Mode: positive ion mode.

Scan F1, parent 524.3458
[70.0656 77] C4H8N+;[72.0812 16] C4H10N+;[86.0968 12] C5H12N+;[116.0708 34] C5H10NO2+;
[169.1338 100] C9H17N2O+;[185.1652 21] C10H21N2O+;[197.1288 88] C10H17N2O2+;[213.1600 17] C11H21N2O2+;
[215.1382 5];[310.2129 15] C16H28N3O3+;[312.1924 33] C15H26N3O4+;[381.2861 5] C20H37N4O3+;
[409.2816 9] C21H37N4O4+
Call: Tentatively CC(C)CC(NC(=O)C(N)C(C)C)C(=O)N1CCCC1C(=O)NC(C(=O)N1CCCC1C(=O)O)C(C)C or a related isomer (C26H45N5O6, [M+H]+). Eluted at 282 s.
Structure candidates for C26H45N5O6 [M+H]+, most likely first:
  CC(C)CC(NC(=O)C(N)C(C)C)C(=O)N1CCCC1C(=O)NC(C(=O)N1CCCC1C(=O)O)C(C)C (0.61)
  CCC(C)C(NC(=O)C(N)C(C)C)C(=O)N1CCCC1C(=O)NC(C(=O)N1CCCC1C(=O)O)C(C)C (in silico) (0.03)
  something else (0.36)

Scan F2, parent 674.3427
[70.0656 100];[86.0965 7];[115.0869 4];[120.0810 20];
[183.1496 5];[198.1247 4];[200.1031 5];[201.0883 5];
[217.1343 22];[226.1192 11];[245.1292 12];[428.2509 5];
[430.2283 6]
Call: By mass alone: 120.0810 C8H10N+, 86.0965 C5H12N+, 70.0656 C4H8N+. Eluted at 255 s.

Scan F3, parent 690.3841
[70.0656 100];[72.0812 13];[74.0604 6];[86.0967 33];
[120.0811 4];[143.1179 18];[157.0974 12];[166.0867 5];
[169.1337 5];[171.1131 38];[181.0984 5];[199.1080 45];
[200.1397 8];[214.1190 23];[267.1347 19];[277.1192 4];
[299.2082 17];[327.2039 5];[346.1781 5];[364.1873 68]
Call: By mass alone: 171.1131 C8H15N2O2+, 166.0867 C9H12NO2+, 157.0974 C7H13N2O2+, 143.1179 C7H15N2O+, 86.0967 C5H12N+, 74.0604 C3H8NO+, 72.0812 C4H10N+, 70.0656 C4H8N+. Eluted at 330 s.

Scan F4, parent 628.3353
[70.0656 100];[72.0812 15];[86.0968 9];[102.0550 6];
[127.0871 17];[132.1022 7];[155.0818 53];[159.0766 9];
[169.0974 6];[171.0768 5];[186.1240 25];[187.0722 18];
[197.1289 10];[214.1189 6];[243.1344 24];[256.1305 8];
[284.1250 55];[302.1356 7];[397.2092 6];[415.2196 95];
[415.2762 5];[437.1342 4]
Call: By mass alone: 171.0768 C7H11N2O3+, 169.0974 C8H13N2O2+, 159.0766 C6H11N2O3+, 155.0818 C7H11N2O2+, 132.1022 C6H14NO2+, 127.0871 C6H11N2O+, 102.0550 C4H8NO2+, 86.0968 C5H12N+, 72.0812 C4H10N+, 70.0656 C4H8N+. Eluted at 232 s.

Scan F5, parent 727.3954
[70.0656 57] C4H8N+;[72.0812 15] C4H10N+;[86.0967 21] C5H12N+;[102.0550 6] C4H8NO2+;
[118.0864 7] C5H12NO2+;[127.0865 11] C6H11N2O+;[141.1024 7] C7H13N2O+;[155.0817 61] C7H11N2O2+;
[169.0976 6] C8H13N2O2+;[186.1241 20] C8H16N3O2+;[197.1288 8] C10H17N2O2+;[214.1193 6] C9H16N3O3+;
[215.1394 8] C10H19N2O3+;[231.1702 6] C11H23N2O3+;[243.1352 4];[256.1290 16] C11H18N3O4+;
[284.1246 100] C12H18N3O5+;[369.2144 19];[397.2092 24];[514.2878 41] C23H40N5O8+
Call: Tentative composition C32H55N8O11+. Eluted at 269 s.

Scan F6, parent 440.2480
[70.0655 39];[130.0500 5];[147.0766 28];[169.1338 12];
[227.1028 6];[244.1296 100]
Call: By mass alone: 169.1338 C9H17N2O+, 147.0766 C5H11N2O3+, 70.0655 C4H8N+. Candidate ion formulas, none certain: C18H35N5NaO6+ (100% of fragment height). Eluted at 221 s.

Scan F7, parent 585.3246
[70.0656 100] C4H8N+;[72.0812 8] C4H10N+;[84.0447 21] C4H6NO+;[86.0966 8] C5H12N+;
[101.0711 36] C4H9N2O+;[102.0552 4] C4H8NO2+;[115.0868 19] C5H11N2O+;[148.0606 16] C5H10NO4+;
[169.1339 16] C9H17N2O+;[196.1446 6] C10H18N3O+;[197.1287 21] C10H17N2O2+;[198.1241 10] C9H16N3O2+;
[214.1554 6] C10H20N3O2+;[226.1190 57] C10H16N3O3+;[307.1773 4] C15H23N4O3+;[325.1872 9];
[339.2028 10];[371.1926 5] C16H27N4O6+;[438.2707 5];[486.2565 9] C21H36N5O8+ loss of C5H9NO;
[585.3253 11] precursor
Call: Tentatively CC(C)CC(NC(=O)C(CCC(N)=O)NC(=O)C1CCCN1C(=O)C(N)C(C)C)C(=O)NC(CCC(=O)O)C(=O)O or a related isomer (C26H44N6O9, [M+H]+). Class: Polypeptides. Eluted at 217 s.
Structure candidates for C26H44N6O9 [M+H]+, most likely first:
  CC(C)CC(NC(=O)C(CCC(N)=O)NC(=O)C1CCCN1C(=O)C(N)C(C)C)C(=O)NC(CCC(=O)O)C(=O)O (0.36)
  something else (0.64)

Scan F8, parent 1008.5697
[70.0656 100] C4H8N+;[72.0812 11] C4H10N+;[84.0447 24] C4H6NO+;[86.0967 16] C5H12N+;
[101.0711 46] C4H9N2O+;[102.0551 5] C4H8NO2+;[115.0868 25] C5H11N2O+;[169.1337 17] C9H17N2O+;
[197.1287 22] C10H17N2O2+;[198.1239 13] C9H16N3O2+;[213.0874 5] C9H13N2O4+;[214.1555 8] C10H20N3O2+;
[215.1400 8] C10H19N2O3+;[226.1189 91] C10H16N3O3+;[230.1140 25] C9H16N3O4+;[242.1503 6] C11H20N3O3+;
[243.1331 15] C9H17N5O3+•;[307.1772 7] C15H23N4O3+;[325.1871 12];[339.2035 28];
[438.2713 5];[468.2465 8]
Call: Tentatively CCC(C)C(NC(=O)C(CCC(=O)O)NC(=O)C(CC(C)C)NC(=O)C(CCC(N)=O)NC(=O)C1CCCN1C(=O)C(N)C(C)C)C(=O)NC(C(=O)N1CCCC1C(=O)NC(CC(N)=O)C(=O)O)C(C)C or a related isomer (C46H77N11O14, [M+H]+). Eluted at 314 s.
Structure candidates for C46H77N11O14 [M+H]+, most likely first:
  CCC(C)C(NC(=O)C(CCC(=O)O)NC(=O)C(CC(C)C)NC(=O)C(CCC(N)=O)NC(=O)C1CCCN1C(=O)C(N)C(C)C)C(=O)NC(C(=O)N1CCCC1C(=O)NC(CC(N)=O)C(=O)O)C(C)C (0.24)
  something else (0.76)

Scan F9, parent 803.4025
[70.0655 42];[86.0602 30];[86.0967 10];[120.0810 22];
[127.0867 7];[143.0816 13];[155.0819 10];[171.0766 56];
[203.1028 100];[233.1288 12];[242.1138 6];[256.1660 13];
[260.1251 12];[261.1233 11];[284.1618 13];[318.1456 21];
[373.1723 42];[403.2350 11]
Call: By mass alone: 171.0766 C7H11N2O3+, 155.0819 C7H11N2O2+, 143.0816 C6H11N2O2+, 127.0867 C6H11N2O+, 120.0810 C8H10N+, 86.0967 C5H12N+, 86.0602 C4H8NO+, 70.0655 C4H8N+. Eluted at 288 s.

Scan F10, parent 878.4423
[70.0656 100] C4H8N+;[71.0689 10];[86.0967 19] C5H12N+;[99.9095 7];
[120.0810 13] C8H10N+;[127.0868 7] C6H11N2O+;[136.0760 18] C8H10NO+;[155.0816 27] C7H11N2O2+;
[156.0860 9];[163.0394 9] C9H7O3+;[183.1490 33] C10H19N2O+;[184.1518 8];
[204.2548 7];[211.1447 11] C11H19N2O2+;[215.1392 12] C10H19N2O3+;[217.1342 8] C13H17N2O+;
[233.1298 16] C13H17N2O2+;[252.1353 10] C12H18N3O3+;[563.0005 8];[803.3178 8]
Call: Likely formula C43H59N9O11 ([M+H]+, ion C43H60N9O11+). This scan alone may not settle the call. Eluted at 337 s.

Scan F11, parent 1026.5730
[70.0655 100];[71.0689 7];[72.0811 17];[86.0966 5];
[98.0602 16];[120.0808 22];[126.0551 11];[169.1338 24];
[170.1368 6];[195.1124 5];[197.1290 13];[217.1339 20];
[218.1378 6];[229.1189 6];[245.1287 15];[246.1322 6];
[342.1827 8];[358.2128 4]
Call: Tentative composition C50H77N10O13+. The selected precursor is its M+1 isotope peak. Eluted at 355 s.

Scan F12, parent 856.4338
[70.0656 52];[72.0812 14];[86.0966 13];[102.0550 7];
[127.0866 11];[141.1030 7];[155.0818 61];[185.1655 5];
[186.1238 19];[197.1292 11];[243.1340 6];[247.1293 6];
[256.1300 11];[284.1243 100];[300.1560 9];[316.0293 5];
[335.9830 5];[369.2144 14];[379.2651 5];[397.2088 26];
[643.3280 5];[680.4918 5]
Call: By mass alone: 155.0818 C7H11N2O2+, 141.1030 C7H13N2O+, 127.0866 C6H11N2O+, 102.0550 C4H8NO2+, 86.0966 C5H12N+, 72.0812 C4H10N+, 70.0656 C4H8N+. Eluted at 262 s.

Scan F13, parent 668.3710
[70.0655 100] C4H8N+;[86.0967 8] C5H12N+;[167.0816 13] C8H11N2O2+;[183.1494 4] C10H19N2O+;
[184.1082 11] C8H14N3O2+;[195.0768 9] C9H11N2O3+;[201.1236 8] C9H17N2O3+;[212.1033 65] C9H14N3O3+;
[229.1550 100] C11H21N2O3+;[245.1136 11] C10H17N2O5+;[440.2514 27] C20H34N5O6+
Call: Tentative composition C29H50N9O9+. This scan alone may not settle the call. Eluted at 284 s.

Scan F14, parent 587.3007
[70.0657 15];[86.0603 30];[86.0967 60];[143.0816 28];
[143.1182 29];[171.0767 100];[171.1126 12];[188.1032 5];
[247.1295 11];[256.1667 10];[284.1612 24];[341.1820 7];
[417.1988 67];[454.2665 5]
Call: By mass alone: 171.1126 C8H15N2O2+, 171.0767 C7H11N2O3+, 143.1182 C7H15N2O+, 143.0816 C6H11N2O2+, 86.0967 C5H12N+, 86.0603 C4H8NO+, 70.0657 C4H8N+. Eluted at 257 s.

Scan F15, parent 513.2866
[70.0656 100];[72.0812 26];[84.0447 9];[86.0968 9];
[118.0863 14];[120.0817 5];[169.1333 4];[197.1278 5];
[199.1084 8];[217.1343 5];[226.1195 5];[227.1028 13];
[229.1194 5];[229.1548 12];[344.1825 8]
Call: By mass alone: 118.0863 C5H12NO2+, 86.0968 C5H12N+, 84.0447 C4H6NO+, 72.0812 C4H10N+, 70.0656 C4H8N+. Eluted at 370 s.

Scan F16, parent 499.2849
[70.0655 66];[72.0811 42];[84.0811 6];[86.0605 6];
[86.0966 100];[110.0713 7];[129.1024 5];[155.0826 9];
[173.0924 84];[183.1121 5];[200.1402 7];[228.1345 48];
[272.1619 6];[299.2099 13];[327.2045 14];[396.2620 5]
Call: By mass alone: 173.0924 C7H13N2O3+, 129.1024 C6H13N2O+, 110.0713 C5H8N3+, 86.0966 C5H12N+, 86.0605 C4H8NO+, 84.0811 C5H10N+, 72.0811 C4H10N+, 70.0655 C4H8N+. Eluted at 225 s.

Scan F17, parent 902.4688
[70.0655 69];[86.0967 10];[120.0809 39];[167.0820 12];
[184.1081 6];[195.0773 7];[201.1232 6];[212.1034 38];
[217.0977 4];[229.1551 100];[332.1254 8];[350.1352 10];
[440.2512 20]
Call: By mass alone: 167.0820 C8H11N2O2+, 120.0809 C8H10N+, 86.0967 C5H12N+, 70.0655 C4H8N+. Eluted at 329 s.

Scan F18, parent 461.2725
[70.0656 28] C4H8N+;[72.0811 4] C4H10N+;[86.0968 6] C5H12N+;[91.8914 2];
[110.0715 3] C5H8N3+;[138.0530 3] C5H9NNaO2+;[154.0838 7] C6H13NNaO2+;[169.1340 5] C9H17N2O+;
[197.1284 4] C10H17N2O2+;[233.1266 3] C11H18N2NaO2+;[251.1364 14] C11H20N2NaO3+;[318.2163 10] C16H29N3NaO2+;
[346.2083 2];[364.2216 39] C17H31N3NaO4+ loss of C5H7NO;[461.2741 100] precursor
Call: Likely formula C22H38N4O5 ([M+Na]+, ion C22H38N4NaO5+). Class: Polypeptides. Eluted at 286 s.

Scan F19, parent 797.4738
[70.0656 100] C4H8N+;[72.0812 10] C4H10N+;[84.0447 21] C4H6NO+;[86.0967 24] C5H12N+;
[101.0711 44] C4H9N2O+;[115.0867 21] C5H11N2O+;[120.0812 5] C8H10N+;[169.1339 23] C9H17N2O+;
[197.1288 25] C10H17N2O2+;[198.1244 12] C9H16N3O2+;[214.1553 5] C10H20N3O2+;[215.1401 5] C10H19N2O3+;
[217.1343 4] C13H17N2O+;[225.1244 5] C11H17N2O3+;[226.1190 58] C10H16N3O3+;[231.1705 4] C11H23N2O3+;
[242.1508 5] C11H20N3O3+;[243.1356 5] C12H15N6+;[307.1774 9] C15H23N4O3+;[325.1874 12] C15H25N4O4+;
[339.2037 13];[468.2510 5]
Call: Likely formula C37H64N8O11 ([M+H]+, ion C37H65N8O11+). This scan alone may not settle the call. Eluted at 334 s.

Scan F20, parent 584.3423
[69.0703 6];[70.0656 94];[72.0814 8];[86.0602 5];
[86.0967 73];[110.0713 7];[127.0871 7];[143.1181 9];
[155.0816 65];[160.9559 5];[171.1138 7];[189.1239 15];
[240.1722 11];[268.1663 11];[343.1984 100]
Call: By mass alone: 155.0816 C7H11N2O2+, 143.1181 C7H15N2O+, 127.0871 C6H11N2O+, 110.0713 C5H8N3+, 86.0967 C5H12N+, 86.0602 C4H8NO+, 72.0814 C4H10N+, 70.0656 C4H8N+, 69.0703 C5H9+. Eluted at 282 s.

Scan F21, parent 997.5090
[70.0656 46] C4H8N+;[86.0967 5] C5H12N+;[110.0715 100] C5H8N3+;[155.0930 44] C6H11N4O+;
[163.0871 7] C9H11N2O+;[181.0978 20] C9H13N2O2+;[191.0816 56] C10H11N2O2+;[209.0924 10] C10H13N2O3+;
[211.1445 8] C11H19N2O2+;[217.1189 45] C9H17N2O4+;[249.0979 8];[266.1253 33] C11H16N5O3+;
[300.1464 6] C15H18N5O2+;[302.1607 7];[314.1715 63] C14H24N3O5+;[318.1556 8];
[339.2013 6];[345.1693 7] C20H25O5+;[346.1514 53] C16H20N5O4+;[363.1787 54];
[446.2154 8];[474.2094 32]
Call: Likely formula C46H68N12O13 ([M+H]+, ion C46H69N12O13+). Eluted at 246 s.

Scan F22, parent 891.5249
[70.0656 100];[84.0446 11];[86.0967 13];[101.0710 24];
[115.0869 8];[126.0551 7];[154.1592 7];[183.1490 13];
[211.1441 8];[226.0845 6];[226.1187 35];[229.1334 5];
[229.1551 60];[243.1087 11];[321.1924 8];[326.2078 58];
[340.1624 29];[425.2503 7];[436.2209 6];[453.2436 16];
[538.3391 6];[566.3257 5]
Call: By mass alone: 154.1592 C10H20N+, 126.0551 C6H8NO2+, 115.0869 C5H11N2O+, 101.0710 C4H9N2O+, 86.0967 C5H12N+, 84.0446 C4H6NO+, 70.0656 C4H8N+. Eluted at 326 s.

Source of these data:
Species: Bifidobacterium adolescentis
MS platform: Q Exactive
Preparation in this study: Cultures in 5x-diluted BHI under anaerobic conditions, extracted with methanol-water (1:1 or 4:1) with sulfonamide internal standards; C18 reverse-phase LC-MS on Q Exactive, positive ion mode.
Time: 120 h
Method: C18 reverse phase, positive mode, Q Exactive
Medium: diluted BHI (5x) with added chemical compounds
Extract: methanol-water (4:1)
Setting: anaerobic culture
Dataset: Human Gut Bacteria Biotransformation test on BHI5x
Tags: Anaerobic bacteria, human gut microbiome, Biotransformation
